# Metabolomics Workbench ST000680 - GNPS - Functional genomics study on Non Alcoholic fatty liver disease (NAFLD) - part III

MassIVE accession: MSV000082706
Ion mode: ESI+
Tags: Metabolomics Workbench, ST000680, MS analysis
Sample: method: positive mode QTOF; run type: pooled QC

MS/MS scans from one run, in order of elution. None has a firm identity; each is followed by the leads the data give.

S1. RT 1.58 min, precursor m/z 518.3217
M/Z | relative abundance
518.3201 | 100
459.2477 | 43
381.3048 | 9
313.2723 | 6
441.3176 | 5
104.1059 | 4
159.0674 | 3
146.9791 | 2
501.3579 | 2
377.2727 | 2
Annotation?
Likely the lipid LPC 16:0 (C24H50NO7P, [M+Na]+). Confidence 0.77.
Peaks: 313.2723 = C19H37O3+; 459.2477 = C21H41NaO7P+ loss of C3H9N; 518.3201 = precursor

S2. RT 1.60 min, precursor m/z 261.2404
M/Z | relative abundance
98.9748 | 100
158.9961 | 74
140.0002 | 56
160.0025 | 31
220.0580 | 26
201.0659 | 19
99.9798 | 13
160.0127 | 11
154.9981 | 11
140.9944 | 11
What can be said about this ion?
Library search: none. Formula: undetermined.

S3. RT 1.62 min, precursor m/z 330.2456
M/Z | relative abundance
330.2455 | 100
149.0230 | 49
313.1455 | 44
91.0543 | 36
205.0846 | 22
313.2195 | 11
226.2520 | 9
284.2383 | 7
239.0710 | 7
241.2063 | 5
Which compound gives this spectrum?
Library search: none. Formula: undetermined. Mass differences fit NH3 to 313.2195. By mass alone: 91.0543 C7H7+. Often a marker: 91.0543 (benzyl or tropylium); isomers are possible.

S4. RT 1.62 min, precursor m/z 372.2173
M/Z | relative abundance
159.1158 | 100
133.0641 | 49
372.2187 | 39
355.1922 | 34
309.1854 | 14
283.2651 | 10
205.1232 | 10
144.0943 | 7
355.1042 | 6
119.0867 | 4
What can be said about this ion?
The ion is C22H30NO4+. A better scan would help confirm this. Confidence 0.91.
Peaks: 133.0641 = C9H9O+; 159.1158 = C12H15+; 205.1232 = C13H17O2+ loss of C9H13NO2; 309.1854 = C21H25O2+ loss of CH5NO2; 355.1922 = C22H27O4+ loss of NH3; 372.2187 = precursor

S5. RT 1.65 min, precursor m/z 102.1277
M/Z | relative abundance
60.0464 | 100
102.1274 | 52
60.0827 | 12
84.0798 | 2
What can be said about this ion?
Tentative composition C6H16N+.

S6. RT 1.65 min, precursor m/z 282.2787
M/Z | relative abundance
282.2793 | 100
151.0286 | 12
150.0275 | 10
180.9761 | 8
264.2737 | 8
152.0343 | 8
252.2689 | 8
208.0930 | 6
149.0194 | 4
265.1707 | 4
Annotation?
Tentative composition C18H36NO+.

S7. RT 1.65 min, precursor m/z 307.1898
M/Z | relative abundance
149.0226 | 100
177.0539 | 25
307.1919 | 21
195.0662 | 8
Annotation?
Tentatively 2-O-(3-methylbutyl) 1-O-pentyl benzene-1,2-dicarboxylate, CCCCCOC(=O)c1ccccc1C(=O)OCCC(C)C or a related isomer (C18H26O4, [M+H]+). Class: Benzene and substituted derivatives. Confidence 0.51.
Peaks: 149.0226 = C8H5O3+ loss of C10H22O; 177.0539 = C10H9O3+ loss of C8H18O; 195.0662 = C10H11O4+ loss of C8H16; 307.1919 = precursor

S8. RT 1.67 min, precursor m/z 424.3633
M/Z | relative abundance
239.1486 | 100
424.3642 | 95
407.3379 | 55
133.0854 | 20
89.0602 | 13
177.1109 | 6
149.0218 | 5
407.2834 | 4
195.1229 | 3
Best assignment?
[M+NH4]+ of C22H46O6; probably Laureth-5, CCCCCCCCCCCCOCCOCCOCCOCCOCCO or a near isomer. Class: Organooxygen compounds. Confidence 0.78.
Peaks: 239.1486 = C10H23O6+ loss of C12H27N; 407.3379 = C22H47O6+ loss of NH3; 424.3642 = precursor
Possible structures for C22H46O6 [M+NH4]+ (probability): Laureth-5, CCCCCCCCCCCCOCCOCCOCCOCCOCCO: 0.78; CCCCCCCCCCC(C)OCCOCCOCCOCCOCCO: 0.04; none of these: 0.18

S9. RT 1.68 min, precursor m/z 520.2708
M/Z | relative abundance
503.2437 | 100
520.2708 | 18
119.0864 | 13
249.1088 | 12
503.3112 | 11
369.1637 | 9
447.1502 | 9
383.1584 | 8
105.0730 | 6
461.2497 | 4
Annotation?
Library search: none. Formula: undetermined. Mass differences fit NH3 to 503.2437.

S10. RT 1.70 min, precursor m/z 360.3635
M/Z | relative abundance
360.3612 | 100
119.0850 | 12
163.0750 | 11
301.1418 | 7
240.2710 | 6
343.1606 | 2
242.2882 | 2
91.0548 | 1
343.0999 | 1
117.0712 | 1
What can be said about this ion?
Tentative composition C25H46N+. This spectrum alone may not be enough to confirm it.

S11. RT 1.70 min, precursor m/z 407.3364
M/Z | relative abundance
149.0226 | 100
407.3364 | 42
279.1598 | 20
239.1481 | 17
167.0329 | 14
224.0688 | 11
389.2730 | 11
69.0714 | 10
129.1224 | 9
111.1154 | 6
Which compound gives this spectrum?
Tentative composition C22H47O6+. This ion alone may not settle the call.

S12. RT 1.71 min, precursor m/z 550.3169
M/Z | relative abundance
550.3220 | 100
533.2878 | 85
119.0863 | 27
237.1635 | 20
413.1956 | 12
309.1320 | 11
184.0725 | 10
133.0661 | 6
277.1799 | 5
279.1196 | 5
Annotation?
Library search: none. Formula candidates: C28H49NNaO6S+ 0.10. Mass differences fit NH3 to 533.2878. By mass alone: 119.0863 C9H11+.

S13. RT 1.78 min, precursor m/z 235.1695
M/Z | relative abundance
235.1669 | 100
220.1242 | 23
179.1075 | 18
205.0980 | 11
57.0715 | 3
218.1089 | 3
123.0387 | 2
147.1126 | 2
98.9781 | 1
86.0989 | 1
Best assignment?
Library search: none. Formula: undetermined. Mass differences fit C4H8 to 179.1075.

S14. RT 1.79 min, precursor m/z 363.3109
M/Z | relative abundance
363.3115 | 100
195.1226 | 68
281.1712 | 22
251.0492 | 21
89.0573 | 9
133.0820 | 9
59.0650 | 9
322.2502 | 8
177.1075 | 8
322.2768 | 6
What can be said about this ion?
The ion is C20H43O5+. A better scan would help confirm this.

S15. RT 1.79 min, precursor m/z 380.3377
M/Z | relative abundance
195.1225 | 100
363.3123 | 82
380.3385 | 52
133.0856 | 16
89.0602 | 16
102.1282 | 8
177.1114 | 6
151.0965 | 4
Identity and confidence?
[M+NH4]+ of C20H42O5; probably 3,6,9,12-Tetraoxatetracosan-1-ol, CCCCCCCCCCCCOCCOCCOCCOCCO or a near isomer. Class: Organooxygen compounds. Confidence 0.79.
Peaks: 195.1225 = C8H19O5+ loss of C12H27N; 363.3123 = C20H43O5+ loss of NH3; 380.3385 = precursor
Possible structures for C20H42O5 [M+NH4]+ (probability): 3,6,9,12-Tetraoxatetracosan-1-ol, CCCCCCCCCCCCOCCOCCOCCOCCO: 0.79; 2-[2-[2-[2-(3-methylundecoxy)ethoxy]ethoxy]ethoxy]ethanol, CCCCCCCCC(C)CCOCCOCCOCCOCCO: 0.04; none of these: 0.17

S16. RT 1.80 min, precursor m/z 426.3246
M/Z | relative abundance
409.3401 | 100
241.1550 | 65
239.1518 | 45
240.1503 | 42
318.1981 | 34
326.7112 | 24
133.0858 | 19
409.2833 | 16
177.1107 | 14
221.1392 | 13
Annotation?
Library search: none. Formula: undetermined.

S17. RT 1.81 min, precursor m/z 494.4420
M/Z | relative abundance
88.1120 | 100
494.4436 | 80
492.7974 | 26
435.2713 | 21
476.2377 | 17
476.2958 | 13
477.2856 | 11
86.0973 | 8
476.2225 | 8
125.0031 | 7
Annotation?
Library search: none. Formula: undetermined. By mass alone: 88.1120 C5H14N+, 86.0973 C5H12N+.

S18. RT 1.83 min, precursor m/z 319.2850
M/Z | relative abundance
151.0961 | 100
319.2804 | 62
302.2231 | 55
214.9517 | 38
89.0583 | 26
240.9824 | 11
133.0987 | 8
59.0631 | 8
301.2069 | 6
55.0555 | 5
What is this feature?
Likely formula C18H38O4 ([M+H]+, ion C18H39O4+).

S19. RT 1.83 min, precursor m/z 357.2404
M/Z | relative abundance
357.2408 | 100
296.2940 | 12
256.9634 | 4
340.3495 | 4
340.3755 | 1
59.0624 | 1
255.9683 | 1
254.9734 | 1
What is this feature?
Tentative composition C18H38KO4+. This ion alone may not settle the call.

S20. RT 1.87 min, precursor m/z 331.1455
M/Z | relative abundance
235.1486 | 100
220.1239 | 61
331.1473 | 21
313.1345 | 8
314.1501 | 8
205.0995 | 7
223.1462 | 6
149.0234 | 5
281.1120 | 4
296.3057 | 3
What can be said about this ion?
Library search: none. Formula candidates: C19H24O3P+ 0.41.

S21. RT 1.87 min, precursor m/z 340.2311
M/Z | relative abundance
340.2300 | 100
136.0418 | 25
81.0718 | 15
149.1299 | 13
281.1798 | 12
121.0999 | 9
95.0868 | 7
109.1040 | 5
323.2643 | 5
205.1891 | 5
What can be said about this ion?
The ion is C19H34NO2S+. A better scan would help confirm this.

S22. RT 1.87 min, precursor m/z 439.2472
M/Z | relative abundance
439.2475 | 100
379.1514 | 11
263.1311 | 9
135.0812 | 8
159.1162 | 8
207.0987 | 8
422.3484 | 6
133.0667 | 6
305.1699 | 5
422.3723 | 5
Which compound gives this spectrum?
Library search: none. Formula: undetermined. By mass alone: 159.1162 C12H15+, 135.0812 C9H11O+.

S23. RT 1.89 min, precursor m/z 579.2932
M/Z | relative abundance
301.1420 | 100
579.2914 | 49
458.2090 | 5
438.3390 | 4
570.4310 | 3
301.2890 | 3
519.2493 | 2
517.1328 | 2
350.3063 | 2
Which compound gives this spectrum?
Tentative composition C32H44NaO8+. A better scan would help confirm this. Confidence 0.75.

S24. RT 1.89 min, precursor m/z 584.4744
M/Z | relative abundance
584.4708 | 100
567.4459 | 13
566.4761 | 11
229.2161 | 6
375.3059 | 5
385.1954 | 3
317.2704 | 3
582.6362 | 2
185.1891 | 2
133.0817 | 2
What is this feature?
Tentative composition C30H66NO9+. This spectrum alone may not be enough to confirm it.

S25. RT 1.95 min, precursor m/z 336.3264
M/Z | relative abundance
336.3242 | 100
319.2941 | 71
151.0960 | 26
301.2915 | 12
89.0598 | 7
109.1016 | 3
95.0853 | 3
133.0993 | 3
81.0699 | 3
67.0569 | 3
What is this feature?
Tentative composition C22H42NO+.

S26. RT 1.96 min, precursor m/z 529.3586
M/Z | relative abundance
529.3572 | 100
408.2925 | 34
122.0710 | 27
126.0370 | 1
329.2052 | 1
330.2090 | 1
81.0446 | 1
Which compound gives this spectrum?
Likely formula C30H49N4O2S ([M]+, ion C30H49N4O2S+). Class: Diazines. Confidence 0.88.
Peaks: 122.0710 = C6H8N3+; 126.0370 = C6H8NS+; 408.2925 = C24H42NO2S+ loss of C6H7N3; 529.3572 = precursor
Possible structures for C30H49N4O2S [M]+ (probability): CCCCCCCCC=CCCCCCCCC(=O)OCCc1sc[n+](Cc2cnc(C)nc2N)c1C (in silico): 0.14; none of these: 0.86

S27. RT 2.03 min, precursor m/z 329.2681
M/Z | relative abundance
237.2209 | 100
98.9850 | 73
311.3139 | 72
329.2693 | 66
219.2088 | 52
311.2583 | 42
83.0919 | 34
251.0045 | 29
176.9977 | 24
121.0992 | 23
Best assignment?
A weak lead: MG 16:1, C19H36O4, [M+H]+.

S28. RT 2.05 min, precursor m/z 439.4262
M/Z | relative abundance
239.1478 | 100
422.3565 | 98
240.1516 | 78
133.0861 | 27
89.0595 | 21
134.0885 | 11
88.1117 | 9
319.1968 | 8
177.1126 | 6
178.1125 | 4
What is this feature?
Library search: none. Formula: undetermined. By mass alone: 133.0861 C6H13O3+, 89.0595 C4H9O2+, 88.1117 C5H14N+. Often a marker: 133.0861 (polyethylene glycol unit), 89.0595 (polyethylene glycol unit); isomers are possible.

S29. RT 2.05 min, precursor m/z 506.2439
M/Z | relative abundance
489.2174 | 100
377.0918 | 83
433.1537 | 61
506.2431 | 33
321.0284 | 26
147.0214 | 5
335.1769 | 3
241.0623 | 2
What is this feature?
Likely formula C23H38O7P2 ([M+NH4]+, ion C23H42NO7P2+). Confidence 0.81.
Peaks: 147.0214 = C5H8O3P+; 321.0284 = C11H15O7P2+ loss of C12H27N; 377.0918 = C15H23O7P2+ loss of C8H19N; 433.1537 = C19H31O7P2+ loss of C4H11N; 489.2174 = C23H39O7P2+ loss of NH3; 506.2431 = precursor
Possible structures for C23H38O7P2 [M+NH4]+ (probability): CC(C)(C)c1cc(C(C)(C)C)c(OP2OCC3(CO2)COP(=O)(O)OC3)c(C(C)(C)C)c1 (in silico): 0.18; none of these: 0.82

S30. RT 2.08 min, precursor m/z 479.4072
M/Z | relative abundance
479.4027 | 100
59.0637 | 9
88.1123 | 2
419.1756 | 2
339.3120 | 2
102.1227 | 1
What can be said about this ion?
Tentative composition C25H55N2O6+. This ion alone may not settle the call.

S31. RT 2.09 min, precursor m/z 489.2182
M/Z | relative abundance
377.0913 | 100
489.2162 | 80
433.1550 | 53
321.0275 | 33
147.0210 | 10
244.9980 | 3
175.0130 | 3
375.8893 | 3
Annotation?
Tentative composition C23H39O7P2+. This ion alone may not settle the call. Confidence 0.72.
Peaks: 147.0210 = C5H8O3P+; 321.0275 = C11H15O7P2+ loss of C12H24; 377.0913 = C15H23O7P2+ loss of C8H16; 433.1550 = C19H31O7P2+ loss of C4H8; 489.2162 = precursor

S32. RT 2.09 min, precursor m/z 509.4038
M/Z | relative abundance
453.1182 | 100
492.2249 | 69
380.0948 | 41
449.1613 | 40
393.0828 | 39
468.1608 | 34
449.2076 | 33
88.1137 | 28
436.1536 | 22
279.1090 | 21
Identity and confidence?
Tentative composition C27H57O8+. This ion alone may not settle the call.

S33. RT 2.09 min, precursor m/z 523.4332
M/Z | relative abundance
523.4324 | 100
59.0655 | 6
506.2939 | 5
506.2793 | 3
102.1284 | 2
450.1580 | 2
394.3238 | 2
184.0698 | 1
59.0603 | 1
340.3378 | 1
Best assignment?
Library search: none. Formula: undetermined. By mass alone: 102.1284 C6H16N+, 59.0603 C2H7N2+.

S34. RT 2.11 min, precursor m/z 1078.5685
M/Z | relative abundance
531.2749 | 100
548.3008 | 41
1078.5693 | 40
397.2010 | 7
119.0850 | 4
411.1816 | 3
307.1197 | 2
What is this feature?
Tentative composition C66H80NO12+. This ion alone may not settle the call. Much of the strong signal is not assigned to this ion.
